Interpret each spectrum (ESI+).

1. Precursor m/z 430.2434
430.2420:96[C21H36NO8+ precursor] 242.1345:38 217.1278:106 216.1223:999[C10H18NO4+] 176.0904:26 160.0721:34 159.0644:349[C7H11O4+ (*CCOC(=O)CCC(=O)OC)] 123.1167:116[C9H15+] 116.0410:25 115.0380:162[C5H7O3+ (*C(=O)CCC(=O)OC)] 102.0918:45[C5H12NO+] 99.0441:46[C5H7O2+] 95.0859:35 84.0804:34 81.0691:36
-> Likely COC(=O)CCC(=O)OCCN1C(C)(C)CC(OC(=O)CCC(=O)OC)CC1(C)C (C21H35NO8, [M+H]+). Estimated probability 0.78. Observed at 4.0 min.
Structure candidates for C21H35NO8 [M+H]+, most likely first: COC(=O)CCC(=O)OCCN1C(C)(C)CC(OC(=O)CCC(=O)OC)CC1(C)C: 0.78; none of these: 0.22

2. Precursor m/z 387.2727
219.0742:47 211.0571:50 206.1321:115 205.1302:999[C10H18N2NaO+] 178.1207:187
-> Ion formula probably C20H36N4NaO2+. Estimated probability 0.78. Observed at 4.3 min.

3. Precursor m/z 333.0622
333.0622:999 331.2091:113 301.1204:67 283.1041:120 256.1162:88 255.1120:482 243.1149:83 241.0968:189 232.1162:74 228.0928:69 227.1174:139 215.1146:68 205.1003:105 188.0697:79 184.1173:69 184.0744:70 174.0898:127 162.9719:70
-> Ion formula C12H14N4NaO4S+; adduct and structure open. This ion alone may not settle the call. Observed at 4.5 min.

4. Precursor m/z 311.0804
311.0805:143[C12H15N4O4S+ precursor] 245.1018:89[C12H13N4O2+] 230.0794:45 218.0226:71[C6H8N3O4S+ (*S(=O)(=O)Nc1cc(OC)nc(OC)n1)] 173.0572:94 158.0049:17 157.0779:57 157.0133:18 156.0762:999[C6H10N3O2+ (*Nc1cc(OC)nc(OC)n1)] 156.0105:352[C6H6NO2S+ (*S(=O)(=O)c1ccc(N)cc1)] 155.0685:61 154.0605:110[C6H8N3O2+ (*Nc1cc(OC)nc(OC)n1)] 141.0526:41 127.0496:47[C5H7N2O2+] 109.0470:27 108.0439:392[C6H6NO+] 93.0552:19 92.0493:189[C6H6N+ (*c1ccc(N)cc1)]
-> Likely Sulfadimethoxine, COc1cc(NS(=O)(=O)c2ccc(N)cc2)nc(OC)n1 (C12H14N4O4S, [M+H]+). Class: Benzene and substituted derivatives. Estimated probability 0.79. Observed at 4.5 min.
Structure candidates for C12H14N4O4S [M+H]+, most likely first: Sulfadimethoxine, COc1cc(NS(=O)(=O)c2ccc(N)cc2)nc(OC)n1: 0.79; sulphamoprine, COc1cc(OC)nc(NS(=O)(=O)c2ccc(N)cc2)n1: 0.09; Sulfadoxine, COc1ncnc(NS(=O)(=O)c2ccc(N)cc2)c1OC: 0.05; none of these: 0.07

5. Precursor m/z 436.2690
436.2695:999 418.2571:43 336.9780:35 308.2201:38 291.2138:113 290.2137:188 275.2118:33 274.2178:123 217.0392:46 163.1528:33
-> Ion formula C24H38NO6+; adduct and structure open. This scan alone may not settle the call. Observed at 4.9 min.

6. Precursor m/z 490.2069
488.2996:42 315.1785:85 314.1741:368[C19H24NO3+] 230.0890:177 229.0852:999[C14H13O3+] 201.0908:186[C13H13O2+] 197.0589:195[C13H9O2+] 187.0742:26 170.0675:71 169.0638:364[C12H9O+] 164.1057:52[C10H14NO+] 163.0763:56 161.0594:53[C10H9O2+] 141.0691:81[C11H9+] 131.0485:47[C9H7O+] 113.0786:35 112.0750:319[C6H10NO+] 86.0959:42[C5H12N+]
-> Likely formula C25H31NO9 ([M+H]+, ion C25H32NO9+). Estimated probability 0.88. Observed at 5.0 min.
Structure candidates for C25H31NO9 [M+H]+, most likely first: COc1cc(C=CC=CC=CC(=O)N2CCCCC2)ccc1OC1OC(C(=O)O)C(O)C(O)C1O (in silico): 0.15; none of these: 0.85

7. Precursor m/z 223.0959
182.0883:63 181.0855:999[C10H13O3+] 164.0747:36 163.0748:185[C10H11O2+] 153.0531:134[C8H9O3+] 152.0450:56 139.0384:150[C7H7O3+] 135.0420:73 121.0275:82[C7H5O2+] 119.0865:39 91.0526:53 84.9597:50
-> Ion formula C12H15O4+; adduct and structure open. Class: Fatty Acyls. Estimated probability 1.00. Observed at 5.2 min.
Structure candidates for C12H16O5 [M+H-H2O]+, most likely first: CMPF, CCCc1oc(CCC(=O)O)c(C(=O)O)c1C: 0.30; none of these: 0.70

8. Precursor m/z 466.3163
466.3167:126[C26H44NO6+ precursor] 430.2955:133[C26H40NO4+] 413.2896:353 412.2835:999[C26H38NO3+] 338.2547:390 337.2541:850 320.2460:151 319.2411:553[C24H31+] 295.2401:102 227.1778:121[C17H23+] 227.1435:213[C16H19O+] 213.1637:217[C16H21+] 211.1470:108[C16H19+] 209.1321:239[C16H17+] 199.1467:285[C15H19+] 183.1153:112[C14H15+] 159.1154:179[C12H15+] 158.0816:177
-> Likely glycocholic acid, CC(CCC(=O)NCC(=O)O)C1CCC2C3C(O)CC4CC(O)CCC4(C)C3CC(O)C12C (C26H43NO6, [M+H]+). Estimated probability 0.88. Observed at 5.3 min.
Structure candidates for C26H43NO6 [M+H]+, most likely first: glycocholic acid, CC(CCC(=O)NCC(=O)O)C1CCC2C3C(O)CC4CC(O)CCC4(C)C3CC(O)C12C: 0.88; none of these: 0.12

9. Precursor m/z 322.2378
322.2374:999[C19H32NO3+ precursor] 291.2143:99 290.2115:490[C18H28NO2+] 272.1995:11 263.2193:16 262.2157:88[C17H28NO+] 248.2061:7 206.1547:20 193.1420:7 192.1364:30[C12H18NO+] 180.1364:14 179.1292:90[C11H17NO+•] 178.1218:9 150.0879:7 137.0821:14 136.0756:60[C8H10NO+] 123.0658:27 122.0589:30[C7H8NO+]
-> Tentatively methyl 12-(5-hydroxy-6-methyl-2-pyridinyl)dodecanoate, COC(=O)CCCCCCCCCCCc1ccc(O)c(C)n1 or a related isomer (C19H31NO3, [M+H]+). Estimated probability 0.51. Observed at 5.4 min.
Structure candidates for C19H31NO3 [M+H]+, most likely first: methyl 12-(5-hydroxy-6-methyl-2-pyridinyl)dodecanoate, COC(=O)CCCCCCCCCCCc1ccc(O)c(C)n1: 0.27; none of these: 0.73

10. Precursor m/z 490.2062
488.2937:225 414.2689:56 315.1787:108 314.1733:502[C19H24NO3+] 230.0880:199 229.0863:999[C14H13O3+] 214.0665:37 201.0886:224 197.0594:153[C13H9O2+] 187.0777:44 170.0668:50 169.0647:412[C12H9O+] 164.1080:101 163.0768:46 161.0596:55[C10H9O2+] 131.0480:97[C9H7O+] 112.0758:388[C6H10NO+] 69.0695:40
-> Likely formula C25H31NO9 ([M+H]+, ion C25H32NO9+). Class: Organooxygen compounds. Estimated probability 0.88. Observed at 5.4 min.
Structure candidates for C25H31NO9 [M+H]+, most likely first: COc1cc(C=CC=CC=CC(=O)N2CCCCC2)ccc1OC1OC(C(=O)O)C(O)C(O)C1O (in silico): 0.15; none of these: 0.85

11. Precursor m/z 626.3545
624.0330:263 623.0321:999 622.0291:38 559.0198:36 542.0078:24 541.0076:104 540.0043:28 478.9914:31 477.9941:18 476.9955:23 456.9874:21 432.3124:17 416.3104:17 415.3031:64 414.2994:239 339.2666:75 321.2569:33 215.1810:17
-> Likely formula C32H51NO11 ([M+H]+, ion C32H52NO11+). Much of the strong signal is not assigned to this ion. Observed at 5.4 min.

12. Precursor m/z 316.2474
316.2503:189[C17H34NO4+ precursor] 257.1762:141 243.1157:59 203.1069:134 155.1437:119 144.1001:71 86.0323:76 85.0282:999[C4H5O2+] 81.0693:54[C6H9+]
-> Ion formula C17H34NO4+; adduct and structure open. This scan alone may not settle the call. Estimated probability 0.98. Observed at 5.5 min.

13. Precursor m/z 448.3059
448.3018:131[C26H42NO5+ precursor] 430.2949:92[C26H40NO4+] 356.2650:125 355.2622:439[C24H35O2+] 337.2517:310[C24H33O+] 319.2385:131[C24H31+] 310.2590:216 309.2589:999 215.1778:175[C16H23+] 213.1628:160[C16H21+] 201.1641:142[C15H21+] 199.1477:160[C15H19+] 161.1314:88[C12H17+] 159.1165:114[C12H15+] 149.1334:209 147.1154:151[C11H15+] 145.1014:349[C11H13+] 107.0861:122[C8H11+]
-> Ion formula C26H42NO5+; adduct and structure open. Estimated probability 1.00. Observed at 5.7 min.

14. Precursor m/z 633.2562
633.2548:579[C33H37N4O9+ precursor] 429.1649:162 427.1489:144[C22H23N2O7+] 411.1555:47 327.1331:124[C18H19N2O4+] 326.1252:48 301.1176:132[C16H17N2O4+] 300.1417:219 299.1384:999[C17H19N2O3+] 287.1379:42[C16H19N2O3+] 286.1298:56 285.1243:41 273.1235:39 271.1081:46[C15H15N2O3+] 255.1132:78[C15H15N2O2+] 229.0966:40 205.0955:53[C11H13N2O2+] 190.0845:48[C11H12NO2+]
-> Ion formula probably C33H37N4O9+. Estimated probability 0.66. Observed at 5.8 min.

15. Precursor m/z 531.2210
531.2200:999[C26H36NaO10+ precursor] 486.2229:51 485.2142:88[C25H34NaO8+] 356.1895:201 355.1885:900 327.1960:23 310.1864:71 309.1817:452 199.0209:36
-> Likely formula C26H36O10 ([M+Na]+, ion C26H36NaO10+). Estimated probability 0.90. Observed at 6.0 min.

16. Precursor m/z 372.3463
372.3473:123[C22H46NO3+ precursor] 285.2721:33 284.2660:229 283.2625:999[C18H35O2+] 83.0854:21
-> Tentatively 2-hexadecanoyloxyethyl-(2-hydroxyethyl)-dimethylazanium, CCCCCCCCCCCCCCCC(=O)OCC[N+](C)(C)CCO or a related isomer (C22H46NO3, [M]+). Class: Organonitrogen compounds. Estimated probability 0.63. Observed at 7.6 min.
Structure candidates for C22H46NO3 [M]+, most likely first: 2-hexadecanoyloxyethyl-(2-hydroxyethyl)-dimethylazanium, CCCCCCCCCCCCCCCC(=O)OCC[N+](C)(C)CCO: 0.63; none of these: 0.37

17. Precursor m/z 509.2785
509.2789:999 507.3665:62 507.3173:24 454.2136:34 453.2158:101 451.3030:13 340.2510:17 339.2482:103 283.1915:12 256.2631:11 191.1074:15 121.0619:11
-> Ion formula probably C29H43NaO4P+. This ion alone may not settle the call. Observed at 8.3 min.

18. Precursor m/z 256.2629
256.2633:999[C16H34NO+ precursor] 172.1656:23 144.1375:34[C8H18NO+] 116.1084:24 102.0896:42 88.0756:136[C4H10NO+] 74.0629:20
-> Likely formula C16H33NO ([M+H]+, ion C16H34NO+). This scan alone may not settle the call. Estimated probability 0.87. Observed at 8.4 min.
Structure candidates for C16H33NO [M+H]+, most likely first: N-heptylnonanamide, CCCCCCCCC(=O)NCCCCCCC: 0.39; N-heptyl-7-methyloctanamide, CCCCCCCNC(=O)CCCCCC(C)C: 0.12; N-dodecylbutanamide, CCCCCCCCCCCCNC(=O)CCC: 0.05; none of these: 0.44

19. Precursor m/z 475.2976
475.3017:30 473.3494:44 419.2338:42[C24H36O4P+] 365.1727:46 364.1783:137[C20H29O4P+•] 363.1708:722[C20H28O4P+] 353.2710:31 308.1114:149 307.1088:881[C16H20O4P+] 295.1935:28 252.0505:64 251.0472:999
-> Likely formula C28H43O4P ([M+H]+, ion C28H44O4P+). Estimated probability 0.90. Observed at 8.5 min.
Structure candidates for C28H43O4P [M+H]+, most likely first: bis(2,4-ditert-butylphenyl) hydrogen phosphate, CC(C)(C)c1ccc(OP(=O)(O)Oc2ccc(C(C)(C)C)cc2C(C)(C)C)c(C(C)(C)C)c1: 0.30; bis(2,6-ditert-butylphenyl) hydrogen phosphate, CC(C)(C)c1cccc(C(C)(C)C)c1OP(=O)(O)Oc1c(C(C)(C)C)cccc1C(C)(C)C: 0.07; CC(C)(C)CC(C)(C)c1ccc(OP(=O)(O)Oc2ccc(C(C)(C)CC(C)(C)C)cc2)cc1: 0.04; bis(3,5-ditert-butylphenyl) hydrogen phosphate, CC(C)(C)c1cc(OP(=O)(O)Oc2cc(C(C)(C)C)cc(C(C)(C)C)c2)cc(C(C)(C)C)c1: 0.03; none of these: 0.56

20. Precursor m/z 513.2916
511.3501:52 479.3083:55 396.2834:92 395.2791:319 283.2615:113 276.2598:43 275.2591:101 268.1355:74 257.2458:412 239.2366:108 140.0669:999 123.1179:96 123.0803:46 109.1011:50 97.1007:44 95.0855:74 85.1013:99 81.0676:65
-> Low-mass fragments fit 109.1011 C8H13+, 95.0855 C7H11+, 85.1013 C6H13+. Observed at 8.9 min.

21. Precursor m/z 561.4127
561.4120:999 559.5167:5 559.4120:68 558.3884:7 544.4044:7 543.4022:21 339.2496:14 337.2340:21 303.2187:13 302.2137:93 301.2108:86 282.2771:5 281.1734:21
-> Ion formula probably C34H57O6+. This scan alone may not settle the call. Observed at 9.0 min.

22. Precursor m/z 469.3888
433.3656:216[C28H49O3+] 416.3636:328 415.3576:999[C28H47O2+] 291.2316:623 175.1474:188[C13H19+] 163.1486:192 161.1316:180[C12H17+] 153.1268:228[C10H17O+] 149.1307:215[C11H17+] 147.1165:239[C11H15+] 135.1171:223[C10H15+] 133.1001:233[C10H13+] 121.1003:254[C9H13+] 109.1010:249[C8H13+] 107.0858:254[C8H11+] 95.0859:184[C7H11+] 85.0280:388[C4H5O2+] 81.0692:212[C6H9+]
-> Ion formula probably C28H53O5+. This scan alone may not settle the call. Estimated probability 0.83. Observed at 9.0 min.
Structure candidates for C28H52O5 [M+H]+, most likely first: CC(CCCC(C)(O)CCCC(C)C(=O)O)CCCC1(C)CCC2CC(O)C(C)C(C)C2O1: 0.10; none of these: 0.90

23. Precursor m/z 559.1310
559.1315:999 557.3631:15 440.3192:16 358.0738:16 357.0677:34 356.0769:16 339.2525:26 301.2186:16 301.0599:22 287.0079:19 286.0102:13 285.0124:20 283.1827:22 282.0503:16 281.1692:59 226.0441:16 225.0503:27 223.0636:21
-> Reads as siloxane background ion. This scan alone may not settle the call. Estimated probability 0.93. Observed at 9.0 min.

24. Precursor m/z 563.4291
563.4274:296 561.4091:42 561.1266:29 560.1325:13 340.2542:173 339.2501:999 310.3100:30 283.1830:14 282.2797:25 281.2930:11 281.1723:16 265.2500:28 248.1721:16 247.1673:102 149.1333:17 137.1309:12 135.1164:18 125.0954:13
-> Ion formula probably C32H60NaO6+. Estimated probability 0.59. Observed at 9.1 min.

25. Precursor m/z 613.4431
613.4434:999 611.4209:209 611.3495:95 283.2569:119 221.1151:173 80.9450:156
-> Ion formula probably C36H62NaO6+. Observed at 9.1 min.

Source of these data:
Sample origin: Homo sapiens
Mass spectrometer: maXis
Preparation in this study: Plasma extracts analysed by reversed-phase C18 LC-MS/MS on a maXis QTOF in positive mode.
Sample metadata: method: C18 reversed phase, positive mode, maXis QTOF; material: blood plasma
Study: ONR - Human-Plasma - QTOF
Keywords: human, plasma
